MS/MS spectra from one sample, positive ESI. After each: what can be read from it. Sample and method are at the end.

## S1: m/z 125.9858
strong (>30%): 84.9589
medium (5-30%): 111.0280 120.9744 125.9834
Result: Probably not a sample metabolite as such: calcium adduct ion, CaC3H4NO2+. A better scan would help confirm this. (p = 0.87). Retention time: 5.9 min.

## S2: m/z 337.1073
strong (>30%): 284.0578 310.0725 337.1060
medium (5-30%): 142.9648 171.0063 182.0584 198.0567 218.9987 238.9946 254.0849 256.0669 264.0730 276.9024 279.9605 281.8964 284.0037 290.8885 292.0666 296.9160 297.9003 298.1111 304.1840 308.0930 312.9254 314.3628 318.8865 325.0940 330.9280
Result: Ion formula probably C18H18NaO5+. Another ion of the same compound would help confirm this. Some main peaks are unassigned, so the spectrum may be mixed. Retention time: 5.9 min.

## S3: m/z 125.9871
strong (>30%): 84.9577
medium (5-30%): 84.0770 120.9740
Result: Probably not a sample metabolite as such: calcium adduct ion, CaC3H4NO2+. A better scan would help confirm this. (p = 0.85). Retention time: 5.7 min.

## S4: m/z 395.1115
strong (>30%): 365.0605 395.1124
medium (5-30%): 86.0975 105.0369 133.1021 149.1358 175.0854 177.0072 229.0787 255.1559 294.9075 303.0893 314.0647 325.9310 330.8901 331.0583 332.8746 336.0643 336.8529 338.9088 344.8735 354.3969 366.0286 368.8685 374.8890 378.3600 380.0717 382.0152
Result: Low-mass fragments fit 133.1021 C10H13+, 86.0975 C5H12N+. Possible markers: 86.0975 (leucine or isoleucine immonium). Retention time: 5.7 min.

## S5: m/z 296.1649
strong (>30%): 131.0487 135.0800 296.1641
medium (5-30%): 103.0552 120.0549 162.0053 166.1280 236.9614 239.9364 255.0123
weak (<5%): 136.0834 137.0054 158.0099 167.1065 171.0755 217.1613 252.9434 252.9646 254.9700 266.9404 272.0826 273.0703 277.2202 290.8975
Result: Ion formula probably C19H22NO2+. A better scan would help confirm this. (p = 0.88). Retention time: 5.7 min.

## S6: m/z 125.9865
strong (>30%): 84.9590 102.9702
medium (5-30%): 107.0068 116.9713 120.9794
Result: Reads as inorganic or metal-containing ion. (p = 0.80). Retention time: 5.8 min.

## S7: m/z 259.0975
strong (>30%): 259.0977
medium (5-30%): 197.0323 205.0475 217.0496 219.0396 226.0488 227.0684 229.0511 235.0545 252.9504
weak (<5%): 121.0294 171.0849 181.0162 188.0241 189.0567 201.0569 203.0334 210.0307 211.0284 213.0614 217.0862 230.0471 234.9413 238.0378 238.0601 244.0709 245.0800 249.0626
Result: Precursor loses C3H6 to 217.0496. Assigned ions: 229.0511 C13H9O4+, 217.0496 C12H9O4+, 201.0569 C12H9O3+. Ion formula probably C15H15O4+. Retention time: 5.6 min.

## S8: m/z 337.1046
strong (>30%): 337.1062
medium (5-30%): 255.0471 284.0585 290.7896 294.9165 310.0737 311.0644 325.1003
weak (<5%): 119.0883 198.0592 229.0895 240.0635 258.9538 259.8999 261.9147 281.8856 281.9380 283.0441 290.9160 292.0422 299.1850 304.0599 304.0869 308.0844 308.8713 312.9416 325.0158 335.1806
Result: Ion formula probably C18H18NaO5+. Another ion of the same compound would help confirm this. Retention time: 5.9 min.

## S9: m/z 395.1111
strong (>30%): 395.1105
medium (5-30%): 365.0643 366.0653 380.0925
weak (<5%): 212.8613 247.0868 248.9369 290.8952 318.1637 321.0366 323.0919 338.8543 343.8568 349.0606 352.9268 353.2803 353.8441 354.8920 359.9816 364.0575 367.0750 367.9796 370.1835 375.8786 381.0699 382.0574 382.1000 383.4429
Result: Assigned ions: 365.0643 C18H14NaO7+, 321.0366 C16H10NaO6+. Likely formula C20H20O7 ([M+Na]+, ion C20H20NaO7+). (p = 0.74). Retention time: 5.7 min.

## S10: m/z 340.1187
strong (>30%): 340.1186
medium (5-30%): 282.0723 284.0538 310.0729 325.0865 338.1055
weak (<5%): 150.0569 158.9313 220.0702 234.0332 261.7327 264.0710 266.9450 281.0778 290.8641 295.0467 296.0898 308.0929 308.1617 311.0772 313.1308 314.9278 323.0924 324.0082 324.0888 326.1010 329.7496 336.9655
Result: Precursor loses CH4O to 308.0929. Main product ions: 310.0729 C17H12NO5+, 308.0929 C18H14NO4+, 284.0538 C15H10NO5+. Ion formula probably C19H18NO5+. Retention time: 5.9 min.

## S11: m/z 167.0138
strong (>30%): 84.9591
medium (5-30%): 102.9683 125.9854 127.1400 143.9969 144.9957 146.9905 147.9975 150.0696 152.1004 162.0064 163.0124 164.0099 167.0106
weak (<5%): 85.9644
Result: Probably not a sample metabolite as such: manganese adduct ion, MnC6H10NO+. (p = 0.63). Retention time: 5.9 min.

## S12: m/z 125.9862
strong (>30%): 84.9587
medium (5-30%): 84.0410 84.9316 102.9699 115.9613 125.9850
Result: Reads as inorganic or metal-containing ion. (p = 0.80). Retention time: 5.6 min.

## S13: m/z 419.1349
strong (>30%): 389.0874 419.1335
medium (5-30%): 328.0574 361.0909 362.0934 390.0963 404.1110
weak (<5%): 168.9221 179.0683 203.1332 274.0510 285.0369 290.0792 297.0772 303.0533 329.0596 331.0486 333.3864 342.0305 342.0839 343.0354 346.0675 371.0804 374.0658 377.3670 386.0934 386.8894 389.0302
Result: Fragment formulas: 389.0874 C19H17O9+, 361.0909 C18H17O8+, 303.0533 C15H11O7+. Tentatively 7-Hydroxy-3,3',4',5,6,8-hexamethoxyflavone, COc1ccc(-c2oc3c(OC)c(O)c(OC)c(OC)c3c(=O)c2OC)cc1OC or a related isomer (C21H22O9, [M+H]+). Class: Flavonoids. (p = 0.52). Retention time: 5.7 min.
Candidates for C21H22O9 [M+H]+, with the chance of each: 30% COc1ccc(-c2oc3c(OC)c(OC)c(OC)c(O)c3c(=O)c2OC)cc1OC; 7% Natsudaidain, COc1ccc(-c2oc3c(OC)c(OC)c(OC)c(OC)c3c(=O)c2O)cc1OC; 5% 7-Hydroxy-3,3',4',5,6,8-hexamethoxyflavone, COc1ccc(-c2oc3c(OC)c(O)c(OC)c(OC)c3c(=O)c2OC)cc1OC; 3% Gardenin A, COc1cc(-c2cc(=O)c3c(O)c(OC)c(OC)c(OC)c3o2)cc(OC)c1OC; 55% something else

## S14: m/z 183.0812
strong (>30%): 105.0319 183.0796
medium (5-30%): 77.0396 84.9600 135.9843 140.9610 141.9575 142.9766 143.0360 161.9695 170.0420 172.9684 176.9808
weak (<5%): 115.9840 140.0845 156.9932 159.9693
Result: Ion formula C13H11O+; adduct and structure open. A better scan would help confirm this. Retention time: 5.6 min.

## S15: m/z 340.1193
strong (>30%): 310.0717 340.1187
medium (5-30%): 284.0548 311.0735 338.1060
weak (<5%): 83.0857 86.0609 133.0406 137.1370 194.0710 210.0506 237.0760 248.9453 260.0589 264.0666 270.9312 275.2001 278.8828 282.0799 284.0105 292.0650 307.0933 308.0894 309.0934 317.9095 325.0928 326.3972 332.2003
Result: Ion formula probably C19H18NO5+. A better scan would help confirm this. (p = 0.83). Retention time: 5.9 min.

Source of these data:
Source: Citrus sinensis
MS platform: maXis 4G
Preparation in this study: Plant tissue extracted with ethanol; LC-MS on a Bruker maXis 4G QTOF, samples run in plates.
Health: Sick
Genotype: rootstock: Swingle
Strain: Hamlin
Material: Leaf
Hlb disease rating: 5
Study: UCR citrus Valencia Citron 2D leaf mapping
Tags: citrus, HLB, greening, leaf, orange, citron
